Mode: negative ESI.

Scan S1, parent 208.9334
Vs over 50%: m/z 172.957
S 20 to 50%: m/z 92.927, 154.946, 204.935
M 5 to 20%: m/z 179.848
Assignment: Likely inorganic or metal-containing ion. RT = 6.6 min Energy setting: 30.

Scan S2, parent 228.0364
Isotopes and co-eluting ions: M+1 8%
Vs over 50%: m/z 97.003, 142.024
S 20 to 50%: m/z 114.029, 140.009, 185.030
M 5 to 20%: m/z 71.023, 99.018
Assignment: Ion formula probably C6H6N5O5-. RT = 6.6 min Energy setting: 30.
Annotated peaks: 185.030 = C5H5N4O4- (loss of HNCO); 142.024 = C4H4N3O3- (loss of C2H2N2O2); 140.009 = C4H2N3O3- (loss of C2H4N2O2); 114.029 = C3H4N3O2- (loss of C3H2N2O3); 99.018 = C3H3N2O2- (loss of C3H3N3O3); 97.003 = C3HN2O2- (loss of C3H5N3O3); 71.023 = C2H3N2O- (loss of C4H3N3O4)

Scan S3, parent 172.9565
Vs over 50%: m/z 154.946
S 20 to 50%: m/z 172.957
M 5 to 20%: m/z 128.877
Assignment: Likely inorganic or metal-containing ion. A better scan would help confirm this. The spectrum may be mixed. RT = 6.7 min Energy setting: 30.

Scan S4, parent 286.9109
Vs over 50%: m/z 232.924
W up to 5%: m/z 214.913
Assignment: Likely inorganic or metal-containing ion. RT = 6.7 min Energy setting: 30.

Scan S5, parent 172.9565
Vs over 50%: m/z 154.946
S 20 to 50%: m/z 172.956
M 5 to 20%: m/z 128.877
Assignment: Likely inorganic or metal-containing ion. A better scan would help confirm this. The spectrum may be mixed. RT = 6.8 min Energy setting: 30.

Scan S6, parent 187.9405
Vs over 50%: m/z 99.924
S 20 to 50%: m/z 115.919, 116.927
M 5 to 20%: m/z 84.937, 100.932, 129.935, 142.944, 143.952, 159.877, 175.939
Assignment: Likely inorganic or metal-containing ion. RT = 6.8 min Energy setting: 30.

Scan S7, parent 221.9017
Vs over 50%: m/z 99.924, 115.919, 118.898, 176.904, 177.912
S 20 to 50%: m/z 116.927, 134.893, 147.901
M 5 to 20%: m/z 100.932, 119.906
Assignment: Likely inorganic or metal-containing ion. RT = 6.8 min Energy setting: 30.

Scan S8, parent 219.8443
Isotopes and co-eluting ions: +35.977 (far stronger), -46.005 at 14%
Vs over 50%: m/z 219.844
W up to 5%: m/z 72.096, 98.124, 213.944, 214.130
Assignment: Likely inorganic or metal-containing ion. A better scan would help confirm this. RT = 6.8 min Energy setting: 30.

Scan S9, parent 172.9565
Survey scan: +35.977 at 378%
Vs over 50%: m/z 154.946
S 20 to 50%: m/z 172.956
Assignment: Likely inorganic or metal-containing ion. A better scan would help confirm this. RT = 6.9 min Energy setting: 30.

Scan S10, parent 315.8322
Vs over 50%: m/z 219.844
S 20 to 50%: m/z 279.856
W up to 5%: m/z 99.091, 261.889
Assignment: Likely inorganic or metal-containing ion. A better scan would help confirm this. RT = 6.9 min Energy setting: 30.

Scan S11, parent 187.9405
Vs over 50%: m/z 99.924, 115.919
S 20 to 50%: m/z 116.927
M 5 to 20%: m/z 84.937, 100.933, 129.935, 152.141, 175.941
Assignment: Likely inorganic or metal-containing ion. RT = 7.0 min Energy setting: 30.

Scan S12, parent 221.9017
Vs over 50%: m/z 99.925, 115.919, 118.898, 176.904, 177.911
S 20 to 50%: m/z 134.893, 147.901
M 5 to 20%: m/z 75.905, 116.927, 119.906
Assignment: Likely inorganic or metal-containing ion. RT = 7.0 min Energy setting: 30.

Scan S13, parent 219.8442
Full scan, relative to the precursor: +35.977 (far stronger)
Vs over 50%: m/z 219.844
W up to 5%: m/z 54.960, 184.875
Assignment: Likely inorganic or metal-containing ion. A better scan would help confirm this. RT = 7.0 min Energy setting: 30.

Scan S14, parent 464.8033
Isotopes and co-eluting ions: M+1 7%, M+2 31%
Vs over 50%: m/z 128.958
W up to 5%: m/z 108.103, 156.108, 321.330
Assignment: Likely inorganic or metal-containing ion. RT = 7.1 min Energy setting: 30.

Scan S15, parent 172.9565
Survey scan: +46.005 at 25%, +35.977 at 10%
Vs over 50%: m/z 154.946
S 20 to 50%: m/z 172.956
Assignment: Likely inorganic or metal-containing ion. A better scan would help confirm this. RT = 7.2 min Energy setting: 30.

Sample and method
Organism: Homo sapiens
Acquired on: Thermo Q Exactive Plus Orbitrap
Study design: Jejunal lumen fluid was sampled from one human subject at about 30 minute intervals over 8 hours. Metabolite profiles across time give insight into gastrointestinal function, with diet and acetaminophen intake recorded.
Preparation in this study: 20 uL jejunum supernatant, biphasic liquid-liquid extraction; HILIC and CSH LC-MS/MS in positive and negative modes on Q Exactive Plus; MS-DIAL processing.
Sample metadata: time: time point 19; material: jejunum lumen supernatant; method: HILIC, negative mode; factor: Time point 19
Project: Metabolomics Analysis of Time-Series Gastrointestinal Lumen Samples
